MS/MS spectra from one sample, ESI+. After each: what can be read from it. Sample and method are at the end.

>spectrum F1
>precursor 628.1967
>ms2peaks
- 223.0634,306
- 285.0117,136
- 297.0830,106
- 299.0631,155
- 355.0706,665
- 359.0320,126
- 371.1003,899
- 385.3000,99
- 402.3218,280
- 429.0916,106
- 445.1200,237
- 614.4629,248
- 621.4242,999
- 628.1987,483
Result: Reads as siloxane background ion. A better scan would help confirm this. (p = 0.93). RT = 3.9 min

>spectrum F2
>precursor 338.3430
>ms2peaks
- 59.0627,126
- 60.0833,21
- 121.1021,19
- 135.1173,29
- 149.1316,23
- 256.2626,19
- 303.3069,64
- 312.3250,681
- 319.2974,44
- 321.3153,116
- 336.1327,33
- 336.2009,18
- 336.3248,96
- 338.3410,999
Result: C22H44NO+; most likely C22H43NO as [M+H]+. No structure assigned. (p = 0.73). RT = 4.0 min.
Fragment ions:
  338.3410: C22H44NO+ precursor
  321.3153: C22H41O+
  312.3250: C20H42NO+
  303.3069: C22H39+
  135.1173: C10H15+

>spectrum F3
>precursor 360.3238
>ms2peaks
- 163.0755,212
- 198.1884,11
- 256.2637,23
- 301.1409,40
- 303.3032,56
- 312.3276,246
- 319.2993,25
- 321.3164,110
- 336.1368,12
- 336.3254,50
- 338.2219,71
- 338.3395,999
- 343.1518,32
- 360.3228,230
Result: Ion formula probably C22H43NNaO+. Much of the strong signal is not assigned to this ion. RT = 4.0 min

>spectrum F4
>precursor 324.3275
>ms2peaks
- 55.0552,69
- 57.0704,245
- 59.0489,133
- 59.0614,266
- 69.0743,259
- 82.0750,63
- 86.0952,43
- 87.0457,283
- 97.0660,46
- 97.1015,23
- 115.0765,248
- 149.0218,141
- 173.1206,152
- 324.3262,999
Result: Ion formula probably C21H42NO+. The call may need more than this one scan. RT = 4.0 min

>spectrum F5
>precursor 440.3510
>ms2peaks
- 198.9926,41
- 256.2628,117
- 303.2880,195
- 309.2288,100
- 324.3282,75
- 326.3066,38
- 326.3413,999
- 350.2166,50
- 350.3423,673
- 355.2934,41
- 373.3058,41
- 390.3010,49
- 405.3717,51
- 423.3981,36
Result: Candidate ion formulas, none certain: C29H46NO2+ (score 0.44, explains 51%). RT = 4.1 min

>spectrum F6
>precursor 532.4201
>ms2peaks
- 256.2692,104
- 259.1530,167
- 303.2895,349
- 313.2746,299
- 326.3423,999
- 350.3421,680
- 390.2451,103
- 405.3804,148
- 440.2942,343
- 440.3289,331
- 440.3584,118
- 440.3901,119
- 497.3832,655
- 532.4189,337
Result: Ion formula probably C29H58NO7+. Class: Glycerolipids. A better scan would help confirm this. (p = 0.87). RT = 4.1 min.
Fragment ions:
  532.4189: C29H58NO7+ precursor
  497.3832: C29H53O6+
  350.3421: C23H44NO+
  326.3423: C21H44NO+
  313.2746: C19H37O3+
  303.2895: C18H39O3+
  259.1530: C13H23O5+

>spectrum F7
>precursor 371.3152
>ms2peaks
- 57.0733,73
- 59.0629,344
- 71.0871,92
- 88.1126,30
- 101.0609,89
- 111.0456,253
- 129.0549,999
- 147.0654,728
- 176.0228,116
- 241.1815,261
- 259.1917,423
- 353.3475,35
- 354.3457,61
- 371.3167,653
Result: Tentatively Di(2-ethylhexyl) adipate, CCCCC(CC)COC(=O)CCCCC(=O)OCC(CC)CCCC (C22H42O4, [M+H]+). Class: Fatty Acyls. (p = 0.57). RT = 4.2 min.
Candidates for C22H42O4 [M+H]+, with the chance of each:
  Di(2-ethylhexyl) adipate, CCCCC(CC)COC(=O)CCCCC(=O)OCC(CC)CCCC 0.57
  Dioctyl adipate, CCCCCCCCOC(=O)CCCCC(=O)OCCCCCCCC 0.12
  bis(6-methylheptyl) hexanedioate, CC(C)CCCCCOC(=O)CCCCC(=O)OCCCCCC(C)C 0.04
  other 0.27
Fragment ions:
  371.3167: C22H43O4+ precursor
  259.1917: C14H27O4+
  241.1815: C14H25O3+
  147.0654: C6H11O4+
  129.0549: C6H9O3+
  101.0609: C5H9O2+

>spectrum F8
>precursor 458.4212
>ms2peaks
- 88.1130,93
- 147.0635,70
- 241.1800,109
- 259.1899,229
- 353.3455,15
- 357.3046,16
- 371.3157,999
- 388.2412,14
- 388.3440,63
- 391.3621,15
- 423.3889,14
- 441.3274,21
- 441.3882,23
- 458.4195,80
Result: C27H56NO4+; most likely C27H52O4 as [M+NH4]+. No structure assigned. Class: Fatty Acyls. (p = 0.72). RT = 4.2 min.
Candidates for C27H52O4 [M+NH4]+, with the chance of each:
  1-O-hexadecyl 6-O-pentan-2-yl hexanedioate, CCCCCCCCCCCCCCCCOC(=O)CCCCC(=O)OC(C)CCC 0.06
  1-O-hexadecyl 6-O-pentan-3-yl hexanedioate, CCCCCCCCCCCCCCCCOC(=O)CCCCC(=O)OC(CC)CC 0.04
  other 0.90
Fragment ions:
  458.4195: C27H56NO4+ precursor
  388.3440: C22H46NO4+
  371.3157: C22H43O4+
  259.1899: C14H27O4+
  241.1800: C14H25O3+

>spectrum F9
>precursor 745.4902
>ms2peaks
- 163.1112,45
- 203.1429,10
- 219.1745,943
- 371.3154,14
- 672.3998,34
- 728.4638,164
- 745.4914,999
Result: Tentatively CC(C)(C)c1cc(Cn2c(=O)n(Cc3cc(C(C)(C)C)c(O)c(C(C)(C)C)c3)c(=O)n(Cc3cc(C(C)(C)C)c(O)c(C(C)(C)C)c3)c2=O)ccc1O (C44H61N3O6, [M+NH4]+). Class: Benzene and substituted derivatives. (p = 0.67). RT = 4.2 min.
Candidates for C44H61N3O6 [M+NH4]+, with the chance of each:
  CC(C)(C)c1cc(Cn2c(=O)n(Cc3cc(C(C)(C)C)c(O)c(C(C)(C)C)c3)c(=O)n(Cc3cc(C(C)(C)C)c(O)c(C(C)(C)C)c3)c2=O)ccc1O 0.67
  other 0.33
Fragment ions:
  745.4914: C44H65N4O6+ precursor
  728.4638: C44H62N3O6+
  219.1745: C15H23O+
  163.1112: C11H15O+

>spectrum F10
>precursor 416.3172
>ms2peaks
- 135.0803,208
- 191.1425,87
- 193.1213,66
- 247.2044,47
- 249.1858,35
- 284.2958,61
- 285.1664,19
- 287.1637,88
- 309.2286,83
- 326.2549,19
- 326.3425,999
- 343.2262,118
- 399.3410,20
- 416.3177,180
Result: Ion formula probably C26H42NO3+. Much of the strong signal is not assigned to this ion. RT = 4.3 min

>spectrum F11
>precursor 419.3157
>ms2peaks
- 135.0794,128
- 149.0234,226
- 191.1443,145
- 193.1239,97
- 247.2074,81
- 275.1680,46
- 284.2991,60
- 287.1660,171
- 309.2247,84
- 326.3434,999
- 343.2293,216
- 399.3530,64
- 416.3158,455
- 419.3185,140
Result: Ion formula probably C26H43O4+. Much of the strong signal is not assigned to this ion. RT = 4.3 min

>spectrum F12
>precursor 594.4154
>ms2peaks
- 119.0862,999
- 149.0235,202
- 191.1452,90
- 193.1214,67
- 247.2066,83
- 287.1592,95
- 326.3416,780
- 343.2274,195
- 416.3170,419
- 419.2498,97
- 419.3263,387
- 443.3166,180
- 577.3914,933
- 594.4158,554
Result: Mass differences fit NH3 to 577.3914. Low-mass fragments fit 119.0862 C9H11+. RT = 4.3 min

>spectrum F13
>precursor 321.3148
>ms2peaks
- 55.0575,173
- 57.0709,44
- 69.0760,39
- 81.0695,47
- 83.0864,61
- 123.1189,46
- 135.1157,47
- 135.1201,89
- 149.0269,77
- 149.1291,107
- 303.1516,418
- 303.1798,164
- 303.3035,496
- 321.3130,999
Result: Mass differences fit H2O to 303.3035. Low-mass fragments fit 83.0864 C6H11+, 81.0695 C6H9+, 57.0709 C4H9+. RT = 4.5 min

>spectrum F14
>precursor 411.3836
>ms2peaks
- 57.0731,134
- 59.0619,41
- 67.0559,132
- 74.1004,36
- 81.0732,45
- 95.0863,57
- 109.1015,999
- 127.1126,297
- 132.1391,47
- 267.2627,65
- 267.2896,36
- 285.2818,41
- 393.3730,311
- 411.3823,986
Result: The ion is C26H51O3+. A better scan would help confirm this. (p = 0.96). RT = 4.6 min.
Fragment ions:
  411.3823: C26H51O3+ precursor
  393.3730: C26H49O2+
  127.1126: C8H15O+
  109.1015: C8H13+
  95.0863: C7H11+

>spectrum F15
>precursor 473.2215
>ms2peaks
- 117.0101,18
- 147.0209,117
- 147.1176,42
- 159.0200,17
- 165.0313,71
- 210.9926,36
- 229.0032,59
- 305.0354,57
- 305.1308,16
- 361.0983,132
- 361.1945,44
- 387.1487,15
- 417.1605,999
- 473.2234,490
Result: Candidate ion formulas, none certain: C23H39O6P2+ (score 0.28, explains 95%). Mass differences fit C4H8 to 417.1605. RT = 4.6 min

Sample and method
Run type: pooled QC
Project: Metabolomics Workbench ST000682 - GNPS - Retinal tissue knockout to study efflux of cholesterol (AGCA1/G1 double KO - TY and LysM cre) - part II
